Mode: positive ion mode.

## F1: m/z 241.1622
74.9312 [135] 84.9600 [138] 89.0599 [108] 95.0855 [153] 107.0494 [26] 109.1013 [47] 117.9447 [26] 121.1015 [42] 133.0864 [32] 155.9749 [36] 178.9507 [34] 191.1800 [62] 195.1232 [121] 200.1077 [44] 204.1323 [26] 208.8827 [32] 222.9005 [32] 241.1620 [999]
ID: Small ions: 121.1015 C9H13+, 109.1013 C8H13+, 95.0855 C7H11+. RT = 8.7 min

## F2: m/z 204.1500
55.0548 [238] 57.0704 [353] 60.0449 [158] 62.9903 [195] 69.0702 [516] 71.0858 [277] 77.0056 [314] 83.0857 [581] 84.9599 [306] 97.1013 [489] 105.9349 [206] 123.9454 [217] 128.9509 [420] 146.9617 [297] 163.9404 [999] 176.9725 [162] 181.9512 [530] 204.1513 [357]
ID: Tentative composition C11H23OS+. What was isolated is the M+1 isotope of that ion. RT = 8.8 min

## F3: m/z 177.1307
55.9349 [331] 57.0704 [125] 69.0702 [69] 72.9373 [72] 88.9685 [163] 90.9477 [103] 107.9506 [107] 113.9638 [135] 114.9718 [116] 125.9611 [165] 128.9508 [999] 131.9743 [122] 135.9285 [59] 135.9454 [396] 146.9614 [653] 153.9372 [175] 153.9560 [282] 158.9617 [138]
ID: Tentative composition C9H21OS+. This spectrum alone may not be enough to confirm it. Some main peaks are unassigned, so the spectrum may be mixed. RT = 9.0 min

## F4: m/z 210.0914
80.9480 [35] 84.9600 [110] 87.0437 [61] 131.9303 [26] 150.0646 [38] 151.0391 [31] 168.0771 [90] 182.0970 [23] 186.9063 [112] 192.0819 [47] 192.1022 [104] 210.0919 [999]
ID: Precursor loses H2O to 192.0819, CO to 182.0970. Small ions: 87.0437 C4H7O2+. RT = 9.0 min

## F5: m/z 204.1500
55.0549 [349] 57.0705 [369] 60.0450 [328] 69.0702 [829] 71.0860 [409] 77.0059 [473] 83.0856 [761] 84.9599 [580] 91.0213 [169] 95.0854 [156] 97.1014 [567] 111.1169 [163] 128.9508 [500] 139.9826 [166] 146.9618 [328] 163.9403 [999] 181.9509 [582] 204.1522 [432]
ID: Tentative composition C11H23OS+. What was isolated is the M+1 isotope of that ion. RT = 9.3 min

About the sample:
Source given for the study: environmental samples
MS platform: Q Exactive
Preparation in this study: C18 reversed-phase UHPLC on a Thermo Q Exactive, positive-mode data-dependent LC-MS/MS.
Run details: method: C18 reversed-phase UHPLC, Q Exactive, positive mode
Title: EMP 500 Metabolomics
Repository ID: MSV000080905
